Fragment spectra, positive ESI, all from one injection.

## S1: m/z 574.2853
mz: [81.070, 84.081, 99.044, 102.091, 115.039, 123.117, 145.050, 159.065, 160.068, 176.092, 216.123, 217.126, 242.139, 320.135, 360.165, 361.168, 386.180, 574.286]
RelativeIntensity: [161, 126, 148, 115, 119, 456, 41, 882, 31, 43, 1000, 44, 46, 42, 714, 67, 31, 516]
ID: Fragments: 216.123 C10H18NO4+, 159.065 C7H11O4+. Tentative composition C27H44NO12+. Retention time: 238 s.

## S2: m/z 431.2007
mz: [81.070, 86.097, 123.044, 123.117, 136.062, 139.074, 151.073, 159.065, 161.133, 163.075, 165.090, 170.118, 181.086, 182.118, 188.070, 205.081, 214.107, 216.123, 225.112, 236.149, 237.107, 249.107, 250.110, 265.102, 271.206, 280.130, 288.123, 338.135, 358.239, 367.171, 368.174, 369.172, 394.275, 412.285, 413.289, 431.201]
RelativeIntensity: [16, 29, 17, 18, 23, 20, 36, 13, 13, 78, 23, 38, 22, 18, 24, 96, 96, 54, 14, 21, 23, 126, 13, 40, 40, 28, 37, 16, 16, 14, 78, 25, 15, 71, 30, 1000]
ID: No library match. No confident formula. By mass alone: 170.118 C9H16NO2+, 136.062 C5H6N5+, 123.117 C9H15+, 123.044 C7H7O2+, 86.097 C5H12N+. Commonly read as 136.062 (protonated adenine), 86.097 (leucine or isoleucine immonium), though other structures fit. Retention time: 239 s.

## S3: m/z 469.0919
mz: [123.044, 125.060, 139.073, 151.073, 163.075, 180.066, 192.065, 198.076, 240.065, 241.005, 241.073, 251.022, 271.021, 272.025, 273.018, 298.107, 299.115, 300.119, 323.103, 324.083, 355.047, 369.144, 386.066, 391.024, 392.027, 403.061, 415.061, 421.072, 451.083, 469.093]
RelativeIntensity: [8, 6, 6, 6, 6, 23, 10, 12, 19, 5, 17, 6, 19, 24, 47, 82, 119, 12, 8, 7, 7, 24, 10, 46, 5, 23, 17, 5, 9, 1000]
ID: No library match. No confident formula. Mass differences fit 3 H2O to 415.061. By mass alone: 123.044 C7H7O2+. Retention time: 242 s.

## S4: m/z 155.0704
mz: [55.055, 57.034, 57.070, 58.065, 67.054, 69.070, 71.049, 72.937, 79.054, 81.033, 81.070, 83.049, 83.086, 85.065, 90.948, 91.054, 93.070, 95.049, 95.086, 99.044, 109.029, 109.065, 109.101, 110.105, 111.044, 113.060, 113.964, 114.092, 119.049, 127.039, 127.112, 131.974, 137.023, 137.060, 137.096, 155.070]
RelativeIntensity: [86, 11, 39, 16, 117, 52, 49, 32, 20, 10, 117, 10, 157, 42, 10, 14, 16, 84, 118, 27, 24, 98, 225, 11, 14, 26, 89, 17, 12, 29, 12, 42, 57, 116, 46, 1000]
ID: Assigned ions: 137.060 C8H9O2+, 109.065 C7H9O+, 83.086 C6H11+, 81.070 C6H9+, 67.054 C5H7+, 55.055 C4H7+. Likely formula C8H10O3 ([M+H]+, ion C8H11O3+). Retention time: 237 s.

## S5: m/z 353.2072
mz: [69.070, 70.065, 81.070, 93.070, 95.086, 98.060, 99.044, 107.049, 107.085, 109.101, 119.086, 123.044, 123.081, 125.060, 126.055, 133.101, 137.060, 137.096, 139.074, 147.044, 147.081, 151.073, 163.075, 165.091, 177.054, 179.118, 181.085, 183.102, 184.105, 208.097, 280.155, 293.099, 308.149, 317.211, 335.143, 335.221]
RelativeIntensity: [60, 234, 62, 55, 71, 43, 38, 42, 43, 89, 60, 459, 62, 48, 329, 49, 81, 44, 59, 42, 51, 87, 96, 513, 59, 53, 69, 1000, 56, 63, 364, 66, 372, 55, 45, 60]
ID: Composition C18H29N2O5+; not identified further. A better scan would help confirm this. Retention time: 236 s.

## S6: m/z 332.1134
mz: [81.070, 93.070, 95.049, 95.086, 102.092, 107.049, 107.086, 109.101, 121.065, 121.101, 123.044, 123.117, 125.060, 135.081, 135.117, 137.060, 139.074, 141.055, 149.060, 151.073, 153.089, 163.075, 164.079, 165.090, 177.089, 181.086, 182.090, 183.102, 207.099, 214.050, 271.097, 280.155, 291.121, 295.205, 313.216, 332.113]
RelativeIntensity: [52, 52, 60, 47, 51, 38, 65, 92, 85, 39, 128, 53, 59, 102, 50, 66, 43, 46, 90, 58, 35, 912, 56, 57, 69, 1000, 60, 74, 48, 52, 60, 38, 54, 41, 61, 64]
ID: Assigned ions: 181.086 C10H13O3+, 163.075 C10H11O2+, 135.081 C9H11O+, 123.044 C7H7O2+. Tentative composition C17H18NO6+. Retention time: 230 s.

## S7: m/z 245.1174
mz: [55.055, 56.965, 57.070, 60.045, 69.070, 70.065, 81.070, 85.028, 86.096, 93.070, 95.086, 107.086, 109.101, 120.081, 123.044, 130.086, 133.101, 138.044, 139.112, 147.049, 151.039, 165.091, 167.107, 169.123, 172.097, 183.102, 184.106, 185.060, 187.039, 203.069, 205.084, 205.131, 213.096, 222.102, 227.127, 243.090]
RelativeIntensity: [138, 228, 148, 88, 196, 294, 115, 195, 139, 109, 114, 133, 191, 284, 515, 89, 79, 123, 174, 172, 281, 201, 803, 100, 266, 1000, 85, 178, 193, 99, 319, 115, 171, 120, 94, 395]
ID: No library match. No confident formula. By mass alone: 167.107 C10H15O2+, 123.044 C7H7O2+, 120.081 C8H10N+, 70.065 C4H8N+, 69.070 C5H9+. Commonly read as 120.081 (phenylalanine immonium), 70.065 (proline immonium), though other structures fit. Retention time: 228 s.

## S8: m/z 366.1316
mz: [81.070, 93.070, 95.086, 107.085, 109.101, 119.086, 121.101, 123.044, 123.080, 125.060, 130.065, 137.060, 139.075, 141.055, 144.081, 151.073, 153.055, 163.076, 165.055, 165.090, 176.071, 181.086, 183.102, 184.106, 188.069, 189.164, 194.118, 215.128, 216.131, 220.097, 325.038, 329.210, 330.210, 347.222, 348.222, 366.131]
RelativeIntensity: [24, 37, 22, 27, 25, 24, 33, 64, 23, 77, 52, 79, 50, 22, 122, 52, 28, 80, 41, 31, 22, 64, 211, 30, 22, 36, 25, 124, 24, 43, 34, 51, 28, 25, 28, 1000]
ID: Tentative composition C19H21NNaO5+. Another ion of the same compound would help confirm this. Retention time: 239 s.

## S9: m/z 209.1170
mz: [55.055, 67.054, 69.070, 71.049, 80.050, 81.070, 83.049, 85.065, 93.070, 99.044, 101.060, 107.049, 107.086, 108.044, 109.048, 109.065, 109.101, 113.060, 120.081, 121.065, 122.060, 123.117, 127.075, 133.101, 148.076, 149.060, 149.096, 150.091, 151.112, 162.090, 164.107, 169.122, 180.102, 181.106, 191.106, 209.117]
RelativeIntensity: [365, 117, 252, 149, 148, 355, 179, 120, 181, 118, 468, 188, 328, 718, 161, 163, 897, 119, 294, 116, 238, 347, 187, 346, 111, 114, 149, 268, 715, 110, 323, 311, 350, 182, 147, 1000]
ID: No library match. No confident formula. Mass differences fit H2O to 191.106, C2H4O2 to 149.096, C3H2O3 to 123.117. By mass alone: 151.112 C10H15O+, 109.101 C8H13+, 101.060 C5H9O2+, 81.070 C6H9+, 55.055 C4H7+. Retention time: 232 s.

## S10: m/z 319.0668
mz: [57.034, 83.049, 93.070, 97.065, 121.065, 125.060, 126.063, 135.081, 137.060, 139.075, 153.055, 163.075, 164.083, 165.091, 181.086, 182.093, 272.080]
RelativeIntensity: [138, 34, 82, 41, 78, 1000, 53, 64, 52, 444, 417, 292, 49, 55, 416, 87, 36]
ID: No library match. Ranked ion formulas (unconfirmed): C12H15O10+ (89% of fragment height). By mass alone: 153.055 C8H9O3+, 125.060 C7H9O2+, 93.070 C7H9+, 57.034 C3H5O+. Retention time: 236 s.

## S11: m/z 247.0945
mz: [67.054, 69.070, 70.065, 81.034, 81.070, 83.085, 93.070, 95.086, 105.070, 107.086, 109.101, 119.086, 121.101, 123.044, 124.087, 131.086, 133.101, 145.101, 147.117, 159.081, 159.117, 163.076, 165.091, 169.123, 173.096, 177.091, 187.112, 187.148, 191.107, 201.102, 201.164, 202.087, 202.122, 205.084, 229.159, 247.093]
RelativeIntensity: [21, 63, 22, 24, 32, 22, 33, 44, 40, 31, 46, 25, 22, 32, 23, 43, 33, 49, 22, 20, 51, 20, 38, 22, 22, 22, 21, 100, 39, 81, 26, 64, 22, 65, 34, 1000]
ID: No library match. No confident formula. Mass differences fit C2H2O to 205.084. By mass alone: 159.117 C12H15+, 145.101 C11H13+, 109.101 C8H13+, 95.086 C7H11+, 69.070 C5H9+. Retention time: 240 s.

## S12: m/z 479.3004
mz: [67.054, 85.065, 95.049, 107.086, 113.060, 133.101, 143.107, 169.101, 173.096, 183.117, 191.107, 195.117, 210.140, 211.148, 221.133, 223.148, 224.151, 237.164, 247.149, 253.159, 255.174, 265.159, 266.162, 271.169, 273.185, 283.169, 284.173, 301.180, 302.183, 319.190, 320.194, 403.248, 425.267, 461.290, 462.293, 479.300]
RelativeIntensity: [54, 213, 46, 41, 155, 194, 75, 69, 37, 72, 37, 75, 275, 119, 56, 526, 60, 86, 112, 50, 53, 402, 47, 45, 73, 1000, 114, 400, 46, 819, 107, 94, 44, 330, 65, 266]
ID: Assigned ions: 461.290 C27H41O6+, 319.190 C19H27O4+, 301.180 C19H25O3+, 223.148 C17H19+, 133.101 C10H13+, 85.065 C5H9O+. Likely formula C27H42O7 ([M+H]+, ion C27H43O7+). Retention time: 243 s.

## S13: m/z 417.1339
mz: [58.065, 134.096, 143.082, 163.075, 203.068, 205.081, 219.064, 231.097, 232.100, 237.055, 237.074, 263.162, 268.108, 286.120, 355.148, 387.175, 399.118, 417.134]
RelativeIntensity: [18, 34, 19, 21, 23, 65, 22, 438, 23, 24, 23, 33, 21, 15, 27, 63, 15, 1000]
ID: Tentative composition C20H26NaO6S+. Another ion of the same compound would help confirm this. Retention time: 234 s.

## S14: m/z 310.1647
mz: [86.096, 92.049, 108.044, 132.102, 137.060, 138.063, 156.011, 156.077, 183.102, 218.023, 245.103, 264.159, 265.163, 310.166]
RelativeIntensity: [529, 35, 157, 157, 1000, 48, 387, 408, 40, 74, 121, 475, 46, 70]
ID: Peaks explained: 137.060 C8H9O2+, 86.096 C5H12N+. Tentative composition C16H24NO5+. Class: Carboxylic acids and derivatives. Retention time: 228 s.

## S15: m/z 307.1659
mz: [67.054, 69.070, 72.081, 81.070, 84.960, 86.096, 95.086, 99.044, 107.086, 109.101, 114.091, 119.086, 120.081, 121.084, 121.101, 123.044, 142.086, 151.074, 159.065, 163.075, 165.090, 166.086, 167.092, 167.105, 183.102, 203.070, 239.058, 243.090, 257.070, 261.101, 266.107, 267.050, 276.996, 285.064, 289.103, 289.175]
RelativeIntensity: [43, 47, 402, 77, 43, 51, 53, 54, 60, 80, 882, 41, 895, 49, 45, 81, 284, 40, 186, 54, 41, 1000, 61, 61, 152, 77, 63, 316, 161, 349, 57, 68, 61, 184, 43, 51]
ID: Fragments: 166.086 C9H12NO2+, 120.081 C8H10N+. Tentatively Acetyl-valyl-phenylalanine, CC(=O)NC(C(=O)NC(Cc1ccccc1)C(=O)O)C(C)C or a related isomer (C16H22N2O4, [M+H]+). Class: Carboxylic acids and derivatives. Retention time: 229 s.
Structure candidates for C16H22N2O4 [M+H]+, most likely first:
  Acetyl-valyl-phenylalanine, CC(=O)NC(C(=O)NC(Cc1ccccc1)C(=O)O)C(C)C: 0.51
  something else: 0.49

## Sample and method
Organism or sample type: Alternaria
Instrument: Q Exactive
Extract: ethyl acetate
Method: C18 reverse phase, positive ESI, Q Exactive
Time: 3 weeks
Material: fungal culture extract
Title: Chemical and Genetic Fungal Diversity
